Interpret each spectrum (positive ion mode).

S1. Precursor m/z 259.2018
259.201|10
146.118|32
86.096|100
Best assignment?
Tentatively Leu-leu-ome, COC(=O)C(CC(C)C)NC(=O)C(N)CC(C)C or a related isomer (C13H26N2O3, [M+H]+). Estimated probability 0.52. RT = 4.4 min.
Peak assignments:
  m/z 259.201 C13H27N2O3+ precursor
  m/z 146.118 C7H16NO2+
  m/z 86.096 C5H12N+
Candidates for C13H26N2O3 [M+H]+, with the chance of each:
  Leu-leu-ome, COC(=O)C(CC(C)C)NC(=O)C(N)CC(C)C 0.52
  something else 0.48

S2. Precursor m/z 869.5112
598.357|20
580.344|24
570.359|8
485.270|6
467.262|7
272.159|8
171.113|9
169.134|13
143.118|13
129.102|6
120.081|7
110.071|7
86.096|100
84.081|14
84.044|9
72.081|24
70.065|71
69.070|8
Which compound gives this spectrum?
Best ion formula, uncertain: C44H69N8O10+. This ion alone may not settle the call. Estimated probability 0.55. RT = 4.3 min.
Peak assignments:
  m/z 580.344 C27H46N7O7+
  m/z 467.262 C21H35N6O6+
  m/z 171.113 C8H15N2O2+
  m/z 169.134 C9H17N2O+
  m/z 143.118 C7H15N2O+
  m/z 129.102 C6H13N2O+
  m/z 120.081 C8H10N+
  m/z 110.071 C5H8N3+
  m/z 86.096 C5H12N+
  m/z 84.081 C5H10N+
  m/z 84.044 C4H6NO+
  m/z 72.081 C4H10N+
  m/z 70.065 C4H8N+
  m/z 69.070 C5H9+

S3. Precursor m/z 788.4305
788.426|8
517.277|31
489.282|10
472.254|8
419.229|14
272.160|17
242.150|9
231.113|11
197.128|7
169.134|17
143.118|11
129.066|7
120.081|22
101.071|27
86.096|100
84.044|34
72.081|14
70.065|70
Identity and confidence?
Likely formula C37H57N9O10 ([M+H]+, ion C37H58N9O10+). Class: Polypeptides. Estimated probability 0.80. RT = 4.5 min.
Peak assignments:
  m/z 788.426 C37H58N9O10+ precursor
  m/z 272.160 C12H22N3O4+
  m/z 242.150 C11H20N3O3+
  m/z 231.113 C13H15N2O2+
  m/z 197.128 C10H17N2O2+
  m/z 169.134 C9H17N2O+
  m/z 143.118 C7H15N2O+
  m/z 129.066 C5H9N2O2+
  m/z 120.081 C8H10N+
  m/z 101.071 C4H9N2O+
  m/z 86.096 C5H12N+
  m/z 84.044 C4H6NO+
  m/z 72.081 C4H10N+
  m/z 70.065 C4H8N+

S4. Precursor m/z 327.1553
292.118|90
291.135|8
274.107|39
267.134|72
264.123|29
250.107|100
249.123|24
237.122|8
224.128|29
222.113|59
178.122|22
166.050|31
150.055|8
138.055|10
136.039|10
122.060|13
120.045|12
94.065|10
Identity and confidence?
Likely formula C15H22N2O6 ([M+H]+, ion C15H23N2O6+). Estimated probability 0.86. RT = 4.2 min.
Peak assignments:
  m/z 292.118 C15H18NO5+ loss of H2O + NH3
  m/z 291.135 C15H19N2O4+ loss of 2 H2O
  m/z 274.107 C15H16NO4+ loss of 2 H2O + NH3
  m/z 267.134 C13H19N2O4+ loss of C2H4O2
  m/z 264.123 C14H18NO4+ loss of CH5NO2
  m/z 250.107 C13H16NO4+ loss of C2H7NO2
  m/z 249.123 C13H17N2O3+ loss of C2H6O3
  m/z 237.122 C12H17N2O3+ loss of C3H6O3
  m/z 224.128 C12H18NO3+
  m/z 222.113 C12H16NO3+
  m/z 178.122 C11H16NO+
  m/z 166.050 C8H8NO3+
  m/z 150.055 C8H8NO2+
  m/z 138.055 C7H8NO2+
  m/z 136.039 C7H6NO2+
  m/z 122.060 C7H8NO+
  m/z 120.045 C7H6NO+
  m/z 94.065 C6H8N+

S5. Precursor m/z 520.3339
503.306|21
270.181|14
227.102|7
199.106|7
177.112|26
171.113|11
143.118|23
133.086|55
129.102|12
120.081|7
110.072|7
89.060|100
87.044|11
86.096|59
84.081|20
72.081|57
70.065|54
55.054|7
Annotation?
Best ion formula, uncertain: C22H50NO12+. Class: Organooxygen compounds. This scan alone may not settle the call. Estimated probability 0.86. RT = 4.2 min.
Peak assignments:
  m/z 503.306 C22H47O12+ loss of NH3
  m/z 177.112 C8H17O4+
  m/z 133.086 C6H13O3+
  m/z 89.060 C4H9O2+
  m/z 87.044 C4H7O2+
  m/z 55.054 C4H7+

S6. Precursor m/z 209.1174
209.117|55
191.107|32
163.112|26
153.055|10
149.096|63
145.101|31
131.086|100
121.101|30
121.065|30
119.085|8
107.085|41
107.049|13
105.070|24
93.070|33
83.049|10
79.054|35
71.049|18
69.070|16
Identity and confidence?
Tentatively 12-hydroxyjasmonic acid, O=C(O)CC1CCC(=O)C1CC=CCCO or a related isomer (C12H18O4, [M+H-H2O]+). Estimated probability 0.65. RT = 4.3 min.
Peak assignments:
  m/z 209.117 C12H17O3+ precursor
  m/z 191.107 C12H15O2+ loss of H2O
  m/z 163.112 C11H15O+ loss of CH2O2
  m/z 153.055 C8H9O3+ loss of C4H8
  m/z 149.096 C10H13O+ loss of C2H4O2
  m/z 145.101 C11H13+ loss of CH2O2 + H2O
  m/z 131.086 C10H11+ loss of C2H6O3
  m/z 121.101 C9H13+ loss of C3H4O3
  m/z 121.065 C8H9O+ loss of C4H8O2
  m/z 119.085 C9H11+ loss of C3H6O3
  m/z 107.085 C8H11+
  m/z 107.049 C7H7O+
  m/z 105.070 C8H9+
  m/z 93.070 C7H9+
  m/z 83.049 C5H7O+
  m/z 79.054 C6H7+
  m/z 71.049 C4H7O+
  m/z 69.070 C5H9+
Candidates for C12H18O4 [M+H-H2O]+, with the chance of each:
  12-hydroxyjasmonic acid, O=C(O)CC1CCC(=O)C1CC=CCCO 0.23
  4'-hydroxyjasmonic acid, CC(O)C=CCC1C(=O)CCC1CC(=O)O 0.06
  something else 0.71

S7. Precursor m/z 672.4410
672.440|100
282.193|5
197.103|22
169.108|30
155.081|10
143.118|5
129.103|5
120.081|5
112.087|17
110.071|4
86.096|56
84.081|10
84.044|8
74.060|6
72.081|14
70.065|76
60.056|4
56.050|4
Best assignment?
Likely formula C30H57N9O8 ([M+H]+, ion C30H58N9O8+). This scan alone may not settle the call. Estimated probability 0.78. RT = 4.3 min.
Peak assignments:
  m/z 672.440 C30H58N9O8+ precursor
  m/z 282.193 C13H24N5O2+
  m/z 197.103 C8H13N4O2+
  m/z 169.108 C7H13N4O+
  m/z 155.081 C7H11N2O2+
  m/z 143.118 C7H15N2O+
  m/z 129.103 C6H13N2O+
  m/z 120.081 C8H10N+
  m/z 112.087 C5H10N3+
  m/z 110.071 C5H8N3+
  m/z 86.096 C5H12N+
  m/z 84.081 C5H10N+
  m/z 84.044 C4H6NO+
  m/z 74.060 C3H8NO+
  m/z 72.081 C4H10N+
  m/z 70.065 C4H8N+
  m/z 56.050 C3H6N+

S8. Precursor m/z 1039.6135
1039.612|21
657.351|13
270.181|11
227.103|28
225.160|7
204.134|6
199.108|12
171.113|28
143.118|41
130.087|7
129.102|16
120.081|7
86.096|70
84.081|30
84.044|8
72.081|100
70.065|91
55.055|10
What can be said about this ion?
Best ion formula, uncertain: C47H83N12O14+. Estimated probability 0.55. RT = 4.3 min.
Peak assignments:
  m/z 1039.612 C47H83N12O14+ precursor
  m/z 270.181 C13H24N3O3+
  m/z 227.103 C10H15N2O4+
  m/z 225.160 C12H21N2O2+
  m/z 204.134 C8H18N3O3+
  m/z 199.108 C9H15N2O3+
  m/z 171.113 C8H15N2O2+
  m/z 143.118 C7H15N2O+
  m/z 130.087 C6H12NO2+
  m/z 129.102 C6H13N2O+
  m/z 120.081 C8H10N+
  m/z 86.096 C5H12N+
  m/z 84.081 C5H10N+
  m/z 84.044 C4H6NO+
  m/z 72.081 C4H10N+
  m/z 70.065 C4H8N+
  m/z 55.055 C4H7+

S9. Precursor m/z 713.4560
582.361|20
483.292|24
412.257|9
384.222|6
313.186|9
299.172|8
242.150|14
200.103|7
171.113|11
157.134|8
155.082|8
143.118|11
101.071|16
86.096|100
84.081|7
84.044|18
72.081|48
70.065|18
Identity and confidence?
Best ion formula, uncertain: C33H61N8O9+. Estimated probability 0.53. RT = 4.5 min.
Peak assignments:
  m/z 483.292 C22H39N6O6+
  m/z 384.222 C16H34NO9+
  m/z 242.150 C11H20N3O3+
  m/z 200.103 C8H14N3O3+
  m/z 171.113 C8H15N2O2+
  m/z 157.134 C8H17N2O+
  m/z 155.082 C7H11N2O2+
  m/z 143.118 C7H15N2O+
  m/z 101.071 C4H9N2O+
  m/z 86.096 C5H12N+
  m/z 84.081 C5H10N+
  m/z 84.044 C4H6NO+
  m/z 72.081 C4H10N+
  m/z 70.065 C4H8N+

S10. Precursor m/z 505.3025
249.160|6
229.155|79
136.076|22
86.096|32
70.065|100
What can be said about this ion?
Tentatively CCC(C)C(NC(=O)C1CCCN1C(=O)C(NC(=O)C(N)Cc1ccc(O)cc1)C(C)CC)C(=O)O or a related isomer (C26H40N4O6, [M+H]+). Estimated probability 0.53. RT = 4.3 min.
Peak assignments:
  m/z 249.160 C14H21N2O2+
  m/z 229.155 C11H21N2O3+
  m/z 136.076 C8H10NO+
  m/z 86.096 C5H12N+
  m/z 70.065 C4H8N+

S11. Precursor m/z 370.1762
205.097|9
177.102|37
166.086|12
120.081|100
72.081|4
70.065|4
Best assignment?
Tentatively Gly-Phe-Phe, NCC(=O)NC(Cc1ccccc1)C(=O)NC(Cc1ccccc1)C(=O)O or a related isomer (C20H23N3O4, [M+H]+). Class: Carboxylic acids and derivatives. Estimated probability 0.64. RT = 4.3 min.
Peak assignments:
  m/z 205.097 C11H13N2O2+
  m/z 177.102 C10H13N2O+
  m/z 166.086 C9H12NO2+
  m/z 120.081 C8H10N+
  m/z 72.081 C4H10N+
  m/z 70.065 C4H8N+
Candidates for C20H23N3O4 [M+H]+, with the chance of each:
  Gly-Phe-Phe, NCC(=O)NC(Cc1ccccc1)C(=O)NC(Cc1ccccc1)C(=O)O 0.64
  Phe-Gly-Phe, NC(Cc1ccccc1)C(=O)NCC(=O)NC(Cc1ccccc1)C(=O)O 0.05
  something else 0.31

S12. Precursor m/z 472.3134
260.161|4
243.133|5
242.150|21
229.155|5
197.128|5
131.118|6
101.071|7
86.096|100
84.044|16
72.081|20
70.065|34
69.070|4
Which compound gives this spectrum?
Likely formula C22H41N5O6 ([M+H]+, ion C22H42N5O6+). Estimated probability 0.84. RT = 4.2 min.
Peak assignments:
  m/z 260.161 C11H22N3O4+
  m/z 243.133 C11H19N2O4+
  m/z 242.150 C11H20N3O3+
  m/z 229.155 C11H21N2O3+
  m/z 197.128 C10H17N2O2+
  m/z 131.118 C6H15N2O+
  m/z 101.071 C4H9N2O+
  m/z 86.096 C5H12N+
  m/z 84.044 C4H6NO+
  m/z 72.081 C4H10N+
  m/z 70.065 C4H8N+
  m/z 69.070 C5H9+

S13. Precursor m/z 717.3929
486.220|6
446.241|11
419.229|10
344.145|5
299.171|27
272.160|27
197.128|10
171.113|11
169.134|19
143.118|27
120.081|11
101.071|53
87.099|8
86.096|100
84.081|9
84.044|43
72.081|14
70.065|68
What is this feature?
Likely formula C34H52N8O9 ([M+H]+, ion C34H53N8O9+). Estimated probability 0.72. RT = 4.4 min.
Peak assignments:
  m/z 486.220 C20H32N5O9+
  m/z 299.171 C13H23N4O4+
  m/z 272.160 C12H22N3O4+
  m/z 197.128 C10H17N2O2+
  m/z 171.113 C8H15N2O2+
  m/z 169.134 C9H17N2O+
  m/z 143.118 C7H15N2O+
  m/z 120.081 C8H10N+
  m/z 101.071 C4H9N2O+
  m/z 86.096 C5H12N+
  m/z 84.081 C5H10N+
  m/z 84.044 C4H6NO+
  m/z 72.081 C4H10N+
  m/z 70.065 C4H8N+

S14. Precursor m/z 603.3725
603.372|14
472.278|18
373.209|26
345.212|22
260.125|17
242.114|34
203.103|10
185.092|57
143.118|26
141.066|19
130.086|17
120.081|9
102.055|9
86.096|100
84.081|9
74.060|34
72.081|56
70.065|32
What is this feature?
Best ion formula, uncertain: C27H51N6O9+. Estimated probability 0.62. RT = 4.4 min.
Peak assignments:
  m/z 603.372 C27H51N6O9+ precursor
  m/z 373.209 C16H29N4O6+
  m/z 242.114 C10H16N3O4+
  m/z 203.103 C8H15N2O4+
  m/z 185.092 C8H13N2O3+
  m/z 143.118 C7H15N2O+
  m/z 141.066 C6H9N2O2+
  m/z 130.086 C6H12NO2+
  m/z 120.081 C8H10N+
  m/z 102.055 C4H8NO2+
  m/z 86.096 C5H12N+
  m/z 84.081 C5H10N+
  m/z 74.060 C3H8NO+
  m/z 72.081 C4H10N+
  m/z 70.065 C4H8N+

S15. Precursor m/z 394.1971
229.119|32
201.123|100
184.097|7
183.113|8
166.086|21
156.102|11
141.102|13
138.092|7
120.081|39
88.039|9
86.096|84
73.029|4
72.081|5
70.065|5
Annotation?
Tentatively Asp-Ile-Phe, CCC(C)C(NC(=O)C(N)CC(=O)O)C(=O)NC(Cc1ccccc1)C(=O)O or a related isomer (C19H27N3O6, [M+H]+). Class: Polypeptides. Estimated probability 0.52. RT = 4.3 min.
Peak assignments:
  m/z 229.119 C10H17N2O4+
  m/z 201.123 C9H17N2O3+
  m/z 184.097 C9H14NO3+
  m/z 183.113 C9H15N2O2+
  m/z 166.086 C9H12NO2+
  m/z 156.102 C8H14NO2+
  m/z 141.102 C7H13N2O+
  m/z 138.092 C8H12NO+
  m/z 120.081 C8H10N+
  m/z 88.039 C3H6NO2+
  m/z 86.096 C5H12N+
  m/z 73.029 C3H5O2+
  m/z 72.081 C4H10N+
  m/z 70.065 C4H8N+
Candidates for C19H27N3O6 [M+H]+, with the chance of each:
  Asp-Ile-Phe, CCC(C)C(NC(=O)C(N)CC(=O)O)C(=O)NC(Cc1ccccc1)C(=O)O 0.52
  Asp-Leu-Phe, CC(C)CC(NC(=O)C(N)CC(=O)O)C(=O)NC(Cc1ccccc1)C(=O)O 0.07
  something else 0.41

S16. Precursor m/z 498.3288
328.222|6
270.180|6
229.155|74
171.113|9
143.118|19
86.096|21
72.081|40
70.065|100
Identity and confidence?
Tentatively CCC(C)C(N)C(=O)NC(C(=O)N1CCCC1C(=O)NC(C(=O)NC(C)C(=O)O)C(C)C)C(C)C or a related isomer (C24H43N5O6, [M+H]+). Estimated probability 0.51. RT = 4.5 min.
Peak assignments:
  m/z 328.222 C16H30N3O4+
  m/z 229.155 C11H21N2O3+
  m/z 171.113 C8H15N2O2+
  m/z 143.118 C7H15N2O+
  m/z 86.096 C5H12N+
  m/z 72.081 C4H10N+
  m/z 70.065 C4H8N+

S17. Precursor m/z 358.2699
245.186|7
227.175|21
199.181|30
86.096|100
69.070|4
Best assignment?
Likely formula C18H35N3O4 ([M+H]+, ion C18H36N3O4+). Estimated probability 0.99. RT = 4.4 min.
Peak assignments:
  m/z 245.186 C12H25N2O3+
  m/z 227.175 C12H23N2O2+
  m/z 199.181 C11H23N2O+
  m/z 86.096 C5H12N+
  m/z 69.070 C5H9+
Candidates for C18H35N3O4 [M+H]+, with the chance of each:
  Leu-leu-leu, CC(C)CC(N)C(=O)NC(CC(C)C)C(=O)NC(CC(C)C)C(=O)O 0.15
  Ile-Ile-Ile, CCC(C)C(N)C(=O)NC(C(=O)NC(C(=O)O)C(C)CC)C(C)CC 0.04
  something else 0.81

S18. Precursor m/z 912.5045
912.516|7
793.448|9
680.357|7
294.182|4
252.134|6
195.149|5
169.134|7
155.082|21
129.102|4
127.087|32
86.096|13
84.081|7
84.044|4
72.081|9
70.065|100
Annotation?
Low-mass fragments fit 169.134 C9H17N2O+, 155.082 C7H11N2O2+, 127.087 C6H11N2O+, 86.096 C5H12N+, 84.081 C5H10N+, 72.081 C4H10N+, 70.065 C4H8N+. Often a marker: 70.065 (proline immonium); isomers are possible. No formula scored well. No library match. RT = 4.3 min

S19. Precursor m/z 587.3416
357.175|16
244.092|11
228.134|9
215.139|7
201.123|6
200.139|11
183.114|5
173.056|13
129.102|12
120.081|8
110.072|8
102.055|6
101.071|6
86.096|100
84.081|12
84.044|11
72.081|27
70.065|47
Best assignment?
Best ion formula, uncertain: C26H47N6O9+. Estimated probability 0.61. RT = 4.3 min.
Peak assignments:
  m/z 244.092 C9H14N3O5+
  m/z 228.134 C10H18N3O3+
  m/z 215.139 C10H19N2O3+
  m/z 201.123 C9H17N2O3+
  m/z 200.139 C9H18N3O2+
  m/z 183.114 C9H15N2O2+
  m/z 173.056 C6H9N2O4+
  m/z 129.102 C6H13N2O+
  m/z 120.081 C8H10N+
  m/z 110.072 C5H8N3+
  m/z 102.055 C4H8NO2+
  m/z 101.071 C4H9N2O+
  m/z 86.096 C5H12N+
  m/z 84.081 C5H10N+
  m/z 84.044 C4H6NO+
  m/z 72.081 C4H10N+
  m/z 70.065 C4H8N+

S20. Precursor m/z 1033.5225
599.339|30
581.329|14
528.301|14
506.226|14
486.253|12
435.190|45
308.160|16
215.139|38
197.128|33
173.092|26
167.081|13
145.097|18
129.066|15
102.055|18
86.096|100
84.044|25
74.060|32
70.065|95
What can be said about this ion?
Likely formula C47H72N10O16 ([M+H]+, ion C47H73N10O16+). This scan alone may not settle the call. Estimated probability 0.74. RT = 4.3 min.
Peak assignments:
  m/z 308.160 C15H22N3O4+
  m/z 215.139 C10H19N2O3+
  m/z 197.128 C10H17N2O2+
  m/z 173.092 C7H13N2O3+
  m/z 167.081 C8H11N2O2+
  m/z 145.097 C6H13N2O2+
  m/z 129.066 C5H9N2O2+
  m/z 102.055 C4H8NO2+
  m/z 86.096 C5H12N+
  m/z 84.044 C4H6NO+
  m/z 74.060 C3H8NO+
  m/z 70.065 C4H8N+

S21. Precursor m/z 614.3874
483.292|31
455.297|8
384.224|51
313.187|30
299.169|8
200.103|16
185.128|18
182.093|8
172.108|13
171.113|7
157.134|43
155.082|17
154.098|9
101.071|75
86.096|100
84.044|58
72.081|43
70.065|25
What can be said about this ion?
Tentatively CCC(C)C(NC(=O)C(NC(=O)C(C)NC(=O)C(C)N)C(C)C)C(=O)NC(CCC(N)=O)C(=O)NC(CC(C)C)C(=O)O or a related isomer (C28H51N7O8, [M+H]+). Estimated probability 0.52. RT = 4.3 min.
Peak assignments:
  m/z 483.292 C22H39N6O6+
  m/z 455.297 C21H39N6O5+
  m/z 384.224 C17H30N5O5+
  m/z 299.169 C12H27O8+
  m/z 200.103 C8H14N3O3+
  m/z 185.128 C9H17N2O2+
  m/z 182.093 C8H12N3O2+
  m/z 172.108 C7H14N3O2+
  m/z 171.113 C8H15N2O2+
  m/z 157.134 C8H17N2O+
  m/z 155.082 C7H11N2O2+
  m/z 154.098 C7H12N3O+
  m/z 101.071 C4H9N2O+
  m/z 86.096 C5H12N+
  m/z 84.044 C4H6NO+
  m/z 72.081 C4H10N+
  m/z 70.065 C4H8N+

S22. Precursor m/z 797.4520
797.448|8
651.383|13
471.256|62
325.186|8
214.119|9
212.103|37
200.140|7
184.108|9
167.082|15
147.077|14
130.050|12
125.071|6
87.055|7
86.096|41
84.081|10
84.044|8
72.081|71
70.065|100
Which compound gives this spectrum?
Likely formula C35H60N10O11 ([M+H]+, ion C35H61N10O11+). Class: Polypeptides. Estimated probability 0.75. RT = 4.2 min.
Peak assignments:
  m/z 797.448 C35H61N10O11+ precursor
  m/z 214.119 C9H16N3O3+
  m/z 212.103 C9H14N3O3+
  m/z 200.140 C9H18N3O2+
  m/z 184.108 C8H14N3O2+
  m/z 167.082 C8H11N2O2+
  m/z 147.077 C5H11N2O3+
  m/z 130.050 C5H8NO3+
  m/z 125.071 C6H9N2O+
  m/z 87.055 C3H7N2O+
  m/z 86.096 C5H12N+
  m/z 84.081 C5H10N+
  m/z 84.044 C4H6NO+
  m/z 72.081 C4H10N+
  m/z 70.065 C4H8N+

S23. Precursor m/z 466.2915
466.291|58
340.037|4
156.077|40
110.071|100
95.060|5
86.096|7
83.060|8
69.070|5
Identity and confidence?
Best ion formula, uncertain: C24H40N3O6+. Class: Carboxylic acids and derivatives. Estimated probability 0.64. RT = 4.5 min.
Peak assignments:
  m/z 466.291 C24H40N3O6+ precursor
  m/z 156.077 C6H10N3O2+
  m/z 110.071 C5H8N3+
  m/z 95.060 C5H7N2+
  m/z 86.096 C5H12N+
  m/z 83.060 C4H7N2+
  m/z 69.070 C5H9+

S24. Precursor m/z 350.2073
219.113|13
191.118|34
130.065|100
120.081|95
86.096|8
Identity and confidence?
Tentatively Ala-Phe-Ile, CCC(C)C(NC(=O)C(Cc1ccccc1)NC(=O)C(C)N)C(=O)O or a related isomer (C18H27N3O4, [M+H]+). Estimated probability 0.51. RT = 4.2 min.
Peak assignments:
  m/z 219.113 C12H15N2O2+
  m/z 191.118 C11H15N2O+
  m/z 130.065 C9H8N+
  m/z 120.081 C8H10N+
  m/z 86.096 C5H12N+

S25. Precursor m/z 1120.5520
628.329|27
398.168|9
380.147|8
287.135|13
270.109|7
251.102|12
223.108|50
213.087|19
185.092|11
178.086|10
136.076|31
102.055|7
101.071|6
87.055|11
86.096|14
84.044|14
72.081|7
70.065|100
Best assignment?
Low-mass fragments fit 136.076 C8H10NO+, 102.055 C4H8NO2+, 101.071 C4H9N2O+, 87.055 C3H7N2O+, 86.096 C5H12N+, 84.044 C4H6NO+, 72.081 C4H10N+, 70.065 C4H8N+. Often a marker: 136.076 (tyrosine immonium), 70.065 (proline immonium); isomers are possible. No formula scored well. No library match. RT = 4.4 min

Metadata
Organism: Mus musculus
Instrument: Q Exactive
Extract: 70% methanol
Material: cecum
Dataset: BAAT knockout mouse metabolome
